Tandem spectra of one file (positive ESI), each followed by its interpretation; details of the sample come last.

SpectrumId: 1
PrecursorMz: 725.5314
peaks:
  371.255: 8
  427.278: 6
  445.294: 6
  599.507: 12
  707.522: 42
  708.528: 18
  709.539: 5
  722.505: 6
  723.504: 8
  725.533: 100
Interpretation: Precursor loses H2O to 707.522. RT 12.8 min.

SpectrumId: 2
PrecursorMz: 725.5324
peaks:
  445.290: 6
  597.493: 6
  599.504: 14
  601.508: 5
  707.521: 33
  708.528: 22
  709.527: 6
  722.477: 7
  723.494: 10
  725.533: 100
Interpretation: Precursor loses H2O to 707.521. RT 12.8 min.

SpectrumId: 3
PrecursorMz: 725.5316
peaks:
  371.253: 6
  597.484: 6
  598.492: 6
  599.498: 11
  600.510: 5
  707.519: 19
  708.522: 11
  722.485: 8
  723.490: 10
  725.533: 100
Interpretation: Precursor loses H2O to 707.519. RT 12.8 min.

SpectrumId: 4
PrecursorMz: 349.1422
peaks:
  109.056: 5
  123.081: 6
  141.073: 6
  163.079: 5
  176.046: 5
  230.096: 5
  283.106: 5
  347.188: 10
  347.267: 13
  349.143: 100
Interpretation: Tentative composition C20H22NaO4+. A better scan would help confirm this. RT 12.9 min.

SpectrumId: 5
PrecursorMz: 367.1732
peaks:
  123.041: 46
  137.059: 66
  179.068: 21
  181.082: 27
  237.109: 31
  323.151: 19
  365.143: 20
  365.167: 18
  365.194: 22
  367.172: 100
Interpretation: Tentative composition C17H28NaO7+. The call may need more than this one scan. RT 12.9 min.

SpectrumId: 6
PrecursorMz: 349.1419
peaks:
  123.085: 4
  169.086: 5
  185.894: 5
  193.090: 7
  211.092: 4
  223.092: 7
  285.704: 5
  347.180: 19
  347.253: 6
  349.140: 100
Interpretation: Tentative composition C20H22NaO4+. A better scan would help confirm this. RT 12.9 min.

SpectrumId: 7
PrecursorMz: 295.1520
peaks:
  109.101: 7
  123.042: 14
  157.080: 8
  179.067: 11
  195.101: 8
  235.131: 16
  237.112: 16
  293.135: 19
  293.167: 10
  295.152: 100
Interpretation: Tentative composition C14H24NaO5+. A better scan would help confirm this. RT 12.9 min.

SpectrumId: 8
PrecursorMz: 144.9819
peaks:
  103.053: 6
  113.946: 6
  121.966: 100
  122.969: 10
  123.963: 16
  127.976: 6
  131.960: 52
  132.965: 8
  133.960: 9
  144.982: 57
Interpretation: Likely inorganic or metal-containing ion. Estimated probability 0.80. RT 12.9 min.

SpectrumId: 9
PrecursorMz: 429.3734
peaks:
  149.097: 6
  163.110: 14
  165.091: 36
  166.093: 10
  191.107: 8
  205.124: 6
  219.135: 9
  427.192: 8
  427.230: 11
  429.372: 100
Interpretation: The ion is C29H49O2+. RT 12.9 min.

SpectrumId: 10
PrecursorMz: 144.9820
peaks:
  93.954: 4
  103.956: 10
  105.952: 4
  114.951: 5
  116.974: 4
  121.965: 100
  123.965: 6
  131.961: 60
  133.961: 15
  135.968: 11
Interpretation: Likely inorganic or metal-containing ion. Estimated probability 0.80. RT 12.9 min.

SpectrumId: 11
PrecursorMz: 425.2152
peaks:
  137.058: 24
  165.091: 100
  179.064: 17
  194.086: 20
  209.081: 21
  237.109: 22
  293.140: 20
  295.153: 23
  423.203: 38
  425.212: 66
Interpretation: Tentative composition C20H34NaO8+. A better scan would help confirm this. RT 12.9 min.

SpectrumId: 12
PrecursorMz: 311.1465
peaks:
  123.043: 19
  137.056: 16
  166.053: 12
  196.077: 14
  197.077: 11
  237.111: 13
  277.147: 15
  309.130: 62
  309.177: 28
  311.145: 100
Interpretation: Tentative composition C14H24NaO6+. A better scan would help confirm this. RT 13.0 min.

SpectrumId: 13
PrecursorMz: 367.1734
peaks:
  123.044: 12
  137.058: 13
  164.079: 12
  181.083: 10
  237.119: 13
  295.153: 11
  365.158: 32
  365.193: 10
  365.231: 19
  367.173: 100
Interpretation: Fragments with one fitting formula: 123.044 C7H7O2+. RT 13.0 min.

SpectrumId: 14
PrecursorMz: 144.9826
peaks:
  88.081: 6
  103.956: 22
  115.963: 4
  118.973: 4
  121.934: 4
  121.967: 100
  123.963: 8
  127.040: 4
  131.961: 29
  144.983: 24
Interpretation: Likely inorganic or metal-containing ion. Estimated probability 0.80. RT 13.0 min.

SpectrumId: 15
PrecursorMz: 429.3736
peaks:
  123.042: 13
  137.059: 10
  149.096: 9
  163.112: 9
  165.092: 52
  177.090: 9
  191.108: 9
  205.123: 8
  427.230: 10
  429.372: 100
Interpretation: The ion is C29H49O2+. RT 13.0 min.

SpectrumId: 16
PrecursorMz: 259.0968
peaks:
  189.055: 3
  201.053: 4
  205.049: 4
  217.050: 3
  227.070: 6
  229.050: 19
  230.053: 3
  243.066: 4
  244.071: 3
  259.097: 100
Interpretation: Ion C15H15O4+, likely [M+H]+ of C15H14O4; structure open. Estimated probability 0.90. RT 13.0 min.
Ranked candidates for C15H14O4 [M+H]+: Xanthoxyletin, COc1c2c(cc3oc(=O)ccc13)OC(C)(C)C=C2 (24%); 5-Methoxyseselin, COc1cc2c(c3oc(=O)ccc13)C=CC(C)(C)O2 (7%); not listed (69%)
Fragment ions: 189.055 C11H9O3+; 205.049 C11H9O4+; 217.050 C12H9O4+; 227.070 C14H11O3+; 229.050 C13H9O4+; 243.066 C14H11O4+; 259.097 C15H15O4+ (precursor)

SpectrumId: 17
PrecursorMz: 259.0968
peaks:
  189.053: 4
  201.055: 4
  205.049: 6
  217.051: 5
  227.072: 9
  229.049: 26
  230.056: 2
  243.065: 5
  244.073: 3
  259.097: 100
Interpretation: Tentatively Xanthoxyletin, COc1c2c(cc3oc(=O)ccc13)OC(C)(C)C=C2 or a related isomer (C15H14O4, [M+H]+). A better scan would help confirm this. Estimated probability 0.54. RT 13.0 min.
Ranked candidates for C15H14O4 [M+H]+: 4-methoxy-8,8-dimethylpyrano[2,3-f]chromen-2-one, COc1cc(=O)oc2c3c(ccc12)OC(C)(C)C=C3 (7%); Xanthoxyletin, COc1c2c(cc3oc(=O)ccc13)OC(C)(C)C=C2 (5%); 5-Methoxyseselin, COc1cc2c(c3oc(=O)ccc13)C=CC(C)(C)O2 (5%); Alloxanthoxyletin, COc1cc2oc(=O)ccc2c2c1C=CC(C)(C)O2 (5%); not listed (78%)
Fragment ions: 201.055 C12H9O3+; 205.049 C11H9O4+; 229.049 C13H9O4+; 243.065 C14H11O4+; 244.073 C14H12O4+•; 259.097 C15H15O4+ (precursor)

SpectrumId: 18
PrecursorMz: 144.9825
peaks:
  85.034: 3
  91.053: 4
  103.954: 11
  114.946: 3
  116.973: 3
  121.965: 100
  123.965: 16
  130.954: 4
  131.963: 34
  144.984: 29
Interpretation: Likely inorganic or metal-containing ion. Estimated probability 0.80. RT 13.0 min.

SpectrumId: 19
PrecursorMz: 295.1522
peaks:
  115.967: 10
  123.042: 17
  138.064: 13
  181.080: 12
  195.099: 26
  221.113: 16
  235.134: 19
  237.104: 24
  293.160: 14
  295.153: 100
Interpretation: Tentative composition C14H24NaO5+. A better scan would help confirm this. RT 13.0 min.

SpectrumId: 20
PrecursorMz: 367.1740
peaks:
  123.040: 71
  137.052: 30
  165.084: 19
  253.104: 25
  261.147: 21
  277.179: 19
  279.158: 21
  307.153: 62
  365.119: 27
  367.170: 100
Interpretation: Precursor loses C2H4O2 to 307.153. RT 13.0 min.

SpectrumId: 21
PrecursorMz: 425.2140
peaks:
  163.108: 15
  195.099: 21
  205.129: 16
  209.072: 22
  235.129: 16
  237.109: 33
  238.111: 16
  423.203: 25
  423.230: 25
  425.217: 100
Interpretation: Tentative composition C20H34NaO8+. A better scan would help confirm this. RT 13.1 min.

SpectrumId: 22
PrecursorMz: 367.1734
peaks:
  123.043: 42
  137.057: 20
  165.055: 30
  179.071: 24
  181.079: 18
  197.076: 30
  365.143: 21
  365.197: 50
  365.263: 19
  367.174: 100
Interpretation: Tentative composition C17H28NaO7+. The call may need more than this one scan. RT 13.1 min.

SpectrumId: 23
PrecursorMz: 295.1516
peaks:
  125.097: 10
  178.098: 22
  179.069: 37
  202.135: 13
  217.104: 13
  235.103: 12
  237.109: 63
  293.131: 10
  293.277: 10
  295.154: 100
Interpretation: Precursor loses C6H6 to 217.104. Fragments with one fitting formula: 125.097 C8H13O+. RT 13.1 min.

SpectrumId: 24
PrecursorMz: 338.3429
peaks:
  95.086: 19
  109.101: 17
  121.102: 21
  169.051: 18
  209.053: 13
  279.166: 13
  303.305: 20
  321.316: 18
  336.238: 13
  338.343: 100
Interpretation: Tentative composition C22H44NO+. A better scan would help confirm this. RT 13.1 min.

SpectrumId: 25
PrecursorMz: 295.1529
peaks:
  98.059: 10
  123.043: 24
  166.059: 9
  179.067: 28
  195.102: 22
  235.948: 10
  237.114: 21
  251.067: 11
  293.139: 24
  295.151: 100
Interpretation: Tentative composition C14H24NaO5+. A better scan would help confirm this. RT 13.1 min.

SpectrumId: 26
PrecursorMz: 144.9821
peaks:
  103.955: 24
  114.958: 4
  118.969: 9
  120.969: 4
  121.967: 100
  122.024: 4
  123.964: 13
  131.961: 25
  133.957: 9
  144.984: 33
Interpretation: Likely inorganic or metal-containing ion. Estimated probability 0.80. RT 13.1 min.

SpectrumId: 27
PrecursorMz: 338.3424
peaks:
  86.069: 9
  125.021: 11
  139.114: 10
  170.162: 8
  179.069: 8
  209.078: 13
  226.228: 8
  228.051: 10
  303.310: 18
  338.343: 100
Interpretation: Tentative composition C22H44NO+. A better scan would help confirm this. RT 13.1 min.

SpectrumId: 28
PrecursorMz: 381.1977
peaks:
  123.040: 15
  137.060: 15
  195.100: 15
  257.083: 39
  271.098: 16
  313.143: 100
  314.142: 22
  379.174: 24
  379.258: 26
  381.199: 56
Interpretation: Fragments with one fitting formula: 137.060 C8H9O2+. RT 13.1 min.

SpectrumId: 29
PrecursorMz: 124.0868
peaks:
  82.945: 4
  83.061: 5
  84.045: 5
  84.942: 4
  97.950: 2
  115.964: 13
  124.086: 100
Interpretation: The ion is C6H10N3+. A better scan would help confirm this. RT 13.1 min.

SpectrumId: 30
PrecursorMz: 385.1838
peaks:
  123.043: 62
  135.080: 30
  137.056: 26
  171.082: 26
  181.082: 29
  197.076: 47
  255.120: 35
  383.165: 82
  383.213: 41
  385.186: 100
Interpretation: No annotation. RT 13.1 min.

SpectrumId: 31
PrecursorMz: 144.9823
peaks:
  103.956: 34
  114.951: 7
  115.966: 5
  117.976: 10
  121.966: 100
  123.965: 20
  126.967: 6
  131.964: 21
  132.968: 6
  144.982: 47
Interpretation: Likely inorganic or metal-containing ion. Estimated probability 0.80. RT 13.1 min.

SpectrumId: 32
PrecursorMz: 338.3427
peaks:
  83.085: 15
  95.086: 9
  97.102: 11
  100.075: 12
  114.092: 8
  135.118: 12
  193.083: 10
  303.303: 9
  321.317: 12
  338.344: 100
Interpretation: A weak lead: FA 22:1 amide, C22H43NO, [M+H]+. RT 13.1 min.

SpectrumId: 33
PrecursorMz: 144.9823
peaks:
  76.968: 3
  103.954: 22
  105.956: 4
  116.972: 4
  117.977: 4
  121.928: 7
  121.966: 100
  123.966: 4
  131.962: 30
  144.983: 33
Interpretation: Likely inorganic or metal-containing ion. Estimated probability 0.80. RT 13.1 min.

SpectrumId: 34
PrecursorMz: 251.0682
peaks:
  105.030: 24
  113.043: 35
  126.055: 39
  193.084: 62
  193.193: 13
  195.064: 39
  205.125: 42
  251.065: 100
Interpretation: The ion is C14H12NaO3+. This ion alone may not settle the call. RT 13.2 min.

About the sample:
Species: Citrus sinensis
Instrument: maXis 4G
Preparation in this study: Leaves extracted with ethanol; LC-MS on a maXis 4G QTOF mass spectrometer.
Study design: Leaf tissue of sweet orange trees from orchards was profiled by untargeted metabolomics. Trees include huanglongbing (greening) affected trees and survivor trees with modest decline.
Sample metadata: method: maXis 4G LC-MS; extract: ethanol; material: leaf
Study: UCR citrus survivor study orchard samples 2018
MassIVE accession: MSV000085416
